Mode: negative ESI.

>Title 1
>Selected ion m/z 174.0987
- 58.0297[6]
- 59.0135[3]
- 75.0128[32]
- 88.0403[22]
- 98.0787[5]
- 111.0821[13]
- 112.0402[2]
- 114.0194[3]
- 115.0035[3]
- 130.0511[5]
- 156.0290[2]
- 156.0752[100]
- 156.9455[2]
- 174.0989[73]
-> No confident formula. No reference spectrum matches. Observed at 309 s. Collision energy 40.

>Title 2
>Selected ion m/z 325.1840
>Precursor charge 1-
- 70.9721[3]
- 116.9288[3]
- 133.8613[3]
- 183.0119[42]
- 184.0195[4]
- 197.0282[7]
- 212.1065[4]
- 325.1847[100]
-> [M-H]- of C18H30O3S; a weak lead is 4-dodecan-6-ylbenzenesulfonic acid, CCCCCCC(CCCCC)c1ccc(S(=O)(=O)O)cc1 or something close to it. Class: Benzene and substituted derivatives. Confidence 0.51. Observed at 309 s. Collision energy 40.
Peak assignments: 183.0119: C8H7O3S-; 184.0195: C8H8O3S-•; 197.0282: C9H9O3S-; 325.1847: C18H29O3S- (precursor)
Chance of each structure for C18H30O3S [M-H]-: 4-dodecan-3-ylbenzenesulfonic acid, CCCCCCCCCC(CC)c1ccc(S(=O)(=O)O)cc1, p=0.30; 4-dodecan-2-ylbenzenesulfonic acid, CCCCCCCCCCC(C)c1ccc(S(=O)(=O)O)cc1, p=0.09; 4-dodecan-6-ylbenzenesulfonic acid, CCCCCCC(CCCCC)c1ccc(S(=O)(=O)O)cc1, p=0.03; 4-(4,6,8-trimethylnonan-3-yl)benzenesulfonic acid, CCC(c1ccc(S(=O)(=O)O)cc1)C(C)CC(C)CC(C)C, p=0.03; not listed, p=0.55

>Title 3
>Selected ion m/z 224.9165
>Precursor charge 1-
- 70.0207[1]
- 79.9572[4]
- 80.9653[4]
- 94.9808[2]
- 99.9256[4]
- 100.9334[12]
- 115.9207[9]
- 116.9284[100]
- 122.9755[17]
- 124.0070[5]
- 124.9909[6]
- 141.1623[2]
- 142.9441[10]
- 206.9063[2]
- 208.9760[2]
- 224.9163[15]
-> Likely inorganic or metal-containing ion. Confidence 0.80. Observed at 313 s. Collision energy 40.

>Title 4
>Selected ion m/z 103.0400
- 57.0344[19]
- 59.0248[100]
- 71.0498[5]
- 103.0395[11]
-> Composition C4H7O3-; not identified further. Some main peaks are unassigned, so the spectrum may be mixed. The spectrum may be mixed. Observed at 312 s. Collision energy 40.

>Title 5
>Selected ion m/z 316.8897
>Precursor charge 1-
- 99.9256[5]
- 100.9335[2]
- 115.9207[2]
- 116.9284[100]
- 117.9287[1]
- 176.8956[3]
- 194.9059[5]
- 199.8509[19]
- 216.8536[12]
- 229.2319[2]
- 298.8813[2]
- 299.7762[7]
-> Likely inorganic or metal-containing ion. Confidence 0.80. The spectrum may be mixed. Observed at 310 s. Collision energy 40.

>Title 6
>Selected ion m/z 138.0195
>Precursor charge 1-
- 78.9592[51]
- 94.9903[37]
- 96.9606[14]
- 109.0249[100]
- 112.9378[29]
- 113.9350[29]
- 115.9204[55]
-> Tentative composition C6H4NO3-. The call may need more than this one scan. Some main peaks are unassigned, so the spectrum may be mixed. Observed at 310 s. Collision energy 40.

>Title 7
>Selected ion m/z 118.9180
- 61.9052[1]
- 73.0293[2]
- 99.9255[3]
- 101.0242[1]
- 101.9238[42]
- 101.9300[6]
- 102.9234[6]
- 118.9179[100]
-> Likely inorganic or metal-containing ion. Confidence 0.80. The spectrum may be mixed. Observed at 310 s. Collision energy 40.

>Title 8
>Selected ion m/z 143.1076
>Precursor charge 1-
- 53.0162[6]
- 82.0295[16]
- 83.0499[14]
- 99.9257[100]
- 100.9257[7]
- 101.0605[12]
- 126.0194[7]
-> Ion C8H15O2-, likely [M-H]- of C8H16O2; structure open. Some main peaks are unassigned, so the spectrum may be mixed. Observed at 314 s. Collision energy 40.

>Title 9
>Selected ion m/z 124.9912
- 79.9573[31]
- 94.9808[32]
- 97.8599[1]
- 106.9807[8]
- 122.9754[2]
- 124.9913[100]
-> [M-H]- of C2H6O4S, probably Isethionic acid, O=S(=O)(O)CCO. Class: Organic sulfonic acids and derivatives. Confidence 0.88. Observed at 311 s. Collision energy 40.
Peak assignments: 94.9808: CH3O3S-; 106.9807: C2H3O3S-; 124.9913: C2H5O4S- (precursor)
Chance of each structure for C2H6O4S [M-H]-: Isethionic acid, O=S(=O)(O)CCO, p=0.88; not listed, p=0.12

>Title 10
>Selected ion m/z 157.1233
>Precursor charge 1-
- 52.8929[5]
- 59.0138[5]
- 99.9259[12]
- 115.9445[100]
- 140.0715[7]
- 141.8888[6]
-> Composition C9H17O2-; not identified further. A better scan would help confirm this. Some main peaks are unassigned, so the spectrum may be mixed. Observed at 309 s. Collision energy 40.

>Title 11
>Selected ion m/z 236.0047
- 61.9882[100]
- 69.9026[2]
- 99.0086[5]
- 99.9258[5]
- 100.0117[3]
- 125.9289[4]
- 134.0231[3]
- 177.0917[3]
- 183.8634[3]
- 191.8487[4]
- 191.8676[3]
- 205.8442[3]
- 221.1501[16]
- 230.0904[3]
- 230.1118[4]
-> Tentative composition C6H6NO9-. Confidence 0.58. Observed at 308 s. Collision energy 40.
Peak assignments: 99.0086: C4H3O3-

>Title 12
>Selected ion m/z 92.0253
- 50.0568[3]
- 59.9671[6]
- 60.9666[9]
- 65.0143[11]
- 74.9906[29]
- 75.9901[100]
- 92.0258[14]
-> Composition C4H2N3-; not identified further. Possibly formed in the source. Some main peaks are unassigned, so the spectrum may be mixed. Observed at 312 s. Collision energy 40.

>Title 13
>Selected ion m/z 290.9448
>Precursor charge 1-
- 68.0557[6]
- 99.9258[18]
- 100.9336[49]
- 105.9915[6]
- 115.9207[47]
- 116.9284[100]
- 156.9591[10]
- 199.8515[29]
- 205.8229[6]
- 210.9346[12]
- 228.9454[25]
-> Likely inorganic or metal-containing ion. Confidence 0.80. Observed at 311 s. Collision energy 40.

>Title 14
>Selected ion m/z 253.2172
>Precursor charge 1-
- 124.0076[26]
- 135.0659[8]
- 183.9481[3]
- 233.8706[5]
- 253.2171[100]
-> Composition C16H29O2-; not identified further. Observed at 313 s. Collision energy 40.

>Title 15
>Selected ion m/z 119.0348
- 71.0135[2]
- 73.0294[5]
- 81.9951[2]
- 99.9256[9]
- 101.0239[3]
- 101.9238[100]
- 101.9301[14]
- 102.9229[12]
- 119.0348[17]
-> Likely inorganic or metal-containing ion. Confidence 0.80. The spectrum may be mixed. Observed at 311 s. Collision energy 40.

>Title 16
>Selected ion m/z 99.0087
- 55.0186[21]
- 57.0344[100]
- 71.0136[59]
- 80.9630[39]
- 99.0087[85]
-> Ion C4H3O3-, likely [M-H]- of C4H4O3; structure open. The spectrum may be mixed. Observed at 309 s. Collision energy 40.

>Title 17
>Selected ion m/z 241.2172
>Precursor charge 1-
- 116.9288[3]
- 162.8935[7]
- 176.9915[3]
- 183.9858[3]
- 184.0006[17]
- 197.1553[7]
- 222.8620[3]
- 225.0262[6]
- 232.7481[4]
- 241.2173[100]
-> Ion C15H29O2-, likely [M-H]- of C15H30O2; structure open. Observed at 311 s. Collision energy 40.

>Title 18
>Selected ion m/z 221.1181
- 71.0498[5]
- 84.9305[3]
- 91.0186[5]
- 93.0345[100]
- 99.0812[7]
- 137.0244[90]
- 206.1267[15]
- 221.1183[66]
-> [M-H]- of C13H18O3; a weak lead is Hexyl salicylate, CCCCCCOC(=O)c1ccccc1O or something close to it. Class: Benzene and substituted derivatives. Confidence 0.51. Observed at 313 s. Collision energy 40.
Peak assignments: 71.0498: C4H7O-; 93.0345: C6H5O-; 99.0812: C6H11O-; 137.0244: C7H5O3-; 221.1183: C13H17O3- (precursor)
Chance of each structure for C13H18O3 [M-H]-: Hexyl salicylate, CCCCCCOC(=O)c1ccccc1O, p=0.39; not listed, p=0.61

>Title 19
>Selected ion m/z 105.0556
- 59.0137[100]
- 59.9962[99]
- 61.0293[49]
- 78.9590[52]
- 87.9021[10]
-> [M-H]- of C4H10O3; a weak lead is Diethylene glycol, OCCOCCO or something close to it. Observed at 310 s. Collision energy 40.

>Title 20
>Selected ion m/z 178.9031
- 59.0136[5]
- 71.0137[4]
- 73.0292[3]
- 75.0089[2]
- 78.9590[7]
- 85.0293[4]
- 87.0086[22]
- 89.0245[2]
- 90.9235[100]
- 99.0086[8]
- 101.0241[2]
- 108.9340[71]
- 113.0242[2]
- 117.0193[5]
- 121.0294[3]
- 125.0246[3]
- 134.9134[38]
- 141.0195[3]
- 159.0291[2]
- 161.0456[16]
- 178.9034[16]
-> Likely inorganic or metal-containing ion. Confidence 0.80. Observed at 311 s. Collision energy 40.

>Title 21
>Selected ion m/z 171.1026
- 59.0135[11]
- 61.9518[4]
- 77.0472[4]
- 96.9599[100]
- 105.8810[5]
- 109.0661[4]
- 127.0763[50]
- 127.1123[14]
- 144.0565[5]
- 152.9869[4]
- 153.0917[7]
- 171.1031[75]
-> Tentative composition C9H15O3-. The spectrum may be mixed. Observed at 310 s. Collision energy 40.

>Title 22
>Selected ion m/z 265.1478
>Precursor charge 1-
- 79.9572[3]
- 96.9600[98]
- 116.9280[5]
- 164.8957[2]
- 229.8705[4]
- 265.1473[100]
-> Ion C12H25O4S-, likely [M-H]- of C12H26O4S; structure open. Class: Organic sulfuric acids and derivatives. Confidence 0.85. Observed at 312 s. Collision energy 40.
Peak assignments: 96.9600: HO4S-; 265.1473: C12H25O4S- (precursor)
Chance of each structure for C12H26O4S [M-H]-: Dodecyl sulfate, CCCCCCCCCCCCOS(=O)(=O)O, p=0.30; dodecan-5-yl hydrogen sulfate, CCCCCCCC(CCCC)OS(=O)(=O)O, p=0.05; dodecan-6-yl hydrogen sulfate, CCCCCCC(CCCCC)OS(=O)(=O)O, p=0.05; 7-methylundecyl hydrogen sulfate, CCCCC(C)CCCCCCOS(=O)(=O)O, p=0.04; 2-methylundecyl hydrogen sulfate, CCCCCCCCCC(C)COS(=O)(=O)O, p=0.04; not listed, p=0.52

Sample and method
Mass spectrometer: Thermo Q Exactive HF-X Orbitrap
Preparation in this study: Tissue (10 mg) extracted in 80% methanol with heavy-labelled internal standards; HILIC ZIC-pHILIC pH 9; Q Exactive HF-X, positive/negative polarity switching, full MS; pooled QC injected regularly.
Study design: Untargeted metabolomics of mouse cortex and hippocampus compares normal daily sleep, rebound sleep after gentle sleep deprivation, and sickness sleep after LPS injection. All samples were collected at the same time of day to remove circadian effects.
Sample: run type: pooled QC; method: data-dependent MS/MS, negative mode; chromatography: HILIC; SeQuant ZIC- pHILIC (150 x 2.1mm,5um); material: Brain
Study: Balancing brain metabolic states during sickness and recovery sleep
